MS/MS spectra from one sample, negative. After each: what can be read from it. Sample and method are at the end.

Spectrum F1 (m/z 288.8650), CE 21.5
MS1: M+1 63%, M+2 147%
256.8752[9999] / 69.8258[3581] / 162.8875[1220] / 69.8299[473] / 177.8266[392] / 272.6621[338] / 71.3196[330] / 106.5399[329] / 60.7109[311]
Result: Likely inorganic or metal-containing ion. A better scan would help confirm this. Observed at 27.3 min.

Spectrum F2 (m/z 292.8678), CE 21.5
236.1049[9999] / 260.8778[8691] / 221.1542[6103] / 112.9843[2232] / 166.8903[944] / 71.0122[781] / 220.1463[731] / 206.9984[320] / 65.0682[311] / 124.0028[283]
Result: Likely inorganic or metal-containing ion. A better scan would help confirm this. The spectrum may be mixed. Observed at 27.4 min.

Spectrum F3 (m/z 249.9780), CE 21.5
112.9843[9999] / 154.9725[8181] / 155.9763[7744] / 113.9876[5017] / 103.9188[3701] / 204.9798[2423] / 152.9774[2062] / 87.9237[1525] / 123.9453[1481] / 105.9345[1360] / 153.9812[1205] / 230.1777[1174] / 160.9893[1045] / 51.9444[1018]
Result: Likely inorganic or metal-containing ion. The spectrum may be mixed. Observed at 27.4 min.

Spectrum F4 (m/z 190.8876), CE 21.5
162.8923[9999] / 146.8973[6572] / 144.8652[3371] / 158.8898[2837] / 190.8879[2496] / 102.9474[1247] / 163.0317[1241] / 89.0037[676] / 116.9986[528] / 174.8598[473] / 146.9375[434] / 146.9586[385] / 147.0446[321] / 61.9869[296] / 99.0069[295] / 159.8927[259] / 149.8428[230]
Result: Likely inorganic or metal-containing ion. The spectrum may be mixed. Observed at 27.4 min.

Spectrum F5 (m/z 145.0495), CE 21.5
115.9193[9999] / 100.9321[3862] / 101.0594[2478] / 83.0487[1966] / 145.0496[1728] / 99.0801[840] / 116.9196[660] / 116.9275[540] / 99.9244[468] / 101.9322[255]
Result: Likely inorganic or metal-containing ion. The spectrum may be mixed. Observed at 27.4 min.

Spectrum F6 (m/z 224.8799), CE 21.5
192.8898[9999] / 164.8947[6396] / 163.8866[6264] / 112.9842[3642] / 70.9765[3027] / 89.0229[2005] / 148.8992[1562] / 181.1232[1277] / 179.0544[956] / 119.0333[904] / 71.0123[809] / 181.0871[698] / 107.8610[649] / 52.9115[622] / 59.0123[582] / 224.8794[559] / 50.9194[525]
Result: Likely inorganic or metal-containing ion. The spectrum may be mixed. Observed at 27.4 min.

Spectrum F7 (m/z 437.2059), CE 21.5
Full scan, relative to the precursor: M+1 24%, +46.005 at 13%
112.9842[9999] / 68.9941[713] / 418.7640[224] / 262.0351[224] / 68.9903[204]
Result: Ion formula probably C23H30N2NaO5-. This ion alone may not settle the call. Observed at 27.4 min.

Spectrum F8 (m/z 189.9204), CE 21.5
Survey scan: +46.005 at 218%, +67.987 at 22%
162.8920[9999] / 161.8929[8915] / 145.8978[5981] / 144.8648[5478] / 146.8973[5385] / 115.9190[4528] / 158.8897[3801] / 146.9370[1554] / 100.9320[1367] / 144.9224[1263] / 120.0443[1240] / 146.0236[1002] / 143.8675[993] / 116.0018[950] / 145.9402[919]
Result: Likely inorganic or metal-containing ion. Observed at 27.3 min.

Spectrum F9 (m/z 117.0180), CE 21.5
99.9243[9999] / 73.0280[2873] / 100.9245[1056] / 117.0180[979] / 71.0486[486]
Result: Likely inorganic or metal-containing ion. The spectrum may be mixed. Observed at 27.4 min.

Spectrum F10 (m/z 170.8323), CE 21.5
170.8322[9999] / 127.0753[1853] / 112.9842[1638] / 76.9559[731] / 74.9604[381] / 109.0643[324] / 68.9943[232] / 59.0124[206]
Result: Likely inorganic or metal-containing ion. The spectrum may be mixed. Observed at 27.5 min.

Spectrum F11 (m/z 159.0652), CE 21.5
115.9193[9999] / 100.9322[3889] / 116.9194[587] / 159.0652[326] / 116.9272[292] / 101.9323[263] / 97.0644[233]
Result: Likely inorganic or metal-containing ion. The spectrum may be mixed. Observed at 27.3 min.

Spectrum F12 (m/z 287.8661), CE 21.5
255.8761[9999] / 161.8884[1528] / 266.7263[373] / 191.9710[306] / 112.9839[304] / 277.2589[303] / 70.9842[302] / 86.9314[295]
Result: Likely inorganic or metal-containing ion. A better scan would help confirm this. Observed at 27.3 min.

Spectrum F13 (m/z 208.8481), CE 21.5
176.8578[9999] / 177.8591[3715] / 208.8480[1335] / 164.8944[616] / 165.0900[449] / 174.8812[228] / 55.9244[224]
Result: Likely inorganic or metal-containing ion. Observed at 27.4 min.

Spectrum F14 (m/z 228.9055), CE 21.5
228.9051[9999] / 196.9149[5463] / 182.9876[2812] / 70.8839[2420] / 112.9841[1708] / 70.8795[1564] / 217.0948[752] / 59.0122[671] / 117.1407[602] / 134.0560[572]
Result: Likely inorganic or metal-containing ion. Observed at 27.5 min.

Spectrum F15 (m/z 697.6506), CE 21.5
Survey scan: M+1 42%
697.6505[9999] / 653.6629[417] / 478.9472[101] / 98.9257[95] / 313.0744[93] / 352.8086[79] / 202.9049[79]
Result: Likely inorganic or metal-containing ion. Observed at 27.4 min.

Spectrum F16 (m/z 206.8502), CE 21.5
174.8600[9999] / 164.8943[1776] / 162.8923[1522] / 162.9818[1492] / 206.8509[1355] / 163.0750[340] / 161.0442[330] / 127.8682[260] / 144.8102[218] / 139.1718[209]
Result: Likely inorganic or metal-containing ion. The spectrum may be mixed. Observed at 27.4 min.

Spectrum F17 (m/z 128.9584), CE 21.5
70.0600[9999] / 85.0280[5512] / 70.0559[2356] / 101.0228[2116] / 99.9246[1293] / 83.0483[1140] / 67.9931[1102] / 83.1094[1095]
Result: Likely inorganic or metal-containing ion. A better scan would help confirm this. The spectrum may be mixed. Observed at 27.3 min.

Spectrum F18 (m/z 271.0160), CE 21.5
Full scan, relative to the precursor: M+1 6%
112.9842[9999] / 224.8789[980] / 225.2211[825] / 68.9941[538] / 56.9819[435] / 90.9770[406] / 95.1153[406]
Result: Likely inorganic or metal-containing ion. Observed at 27.4 min.

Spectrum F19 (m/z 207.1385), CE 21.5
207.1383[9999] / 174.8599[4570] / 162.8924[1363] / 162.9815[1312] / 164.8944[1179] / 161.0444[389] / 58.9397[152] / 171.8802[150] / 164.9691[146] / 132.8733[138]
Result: Likely inorganic or metal-containing ion. The spectrum may be mixed. Observed at 27.3 min.

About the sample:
Source: Solanum lycopersicum
Instrument: Thermo Q Exactive Plus Orbitrap
Preparation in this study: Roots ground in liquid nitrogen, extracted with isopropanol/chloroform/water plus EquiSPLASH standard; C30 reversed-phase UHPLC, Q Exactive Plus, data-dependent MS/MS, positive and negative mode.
Run details: treatment: hypoxia (48 h waterlogging); strain: Moneymaker; extract: isopropanol/chloroform/methanol lipid extraction; material: roots; method: C30 reversed phase, negative mode
Dataset: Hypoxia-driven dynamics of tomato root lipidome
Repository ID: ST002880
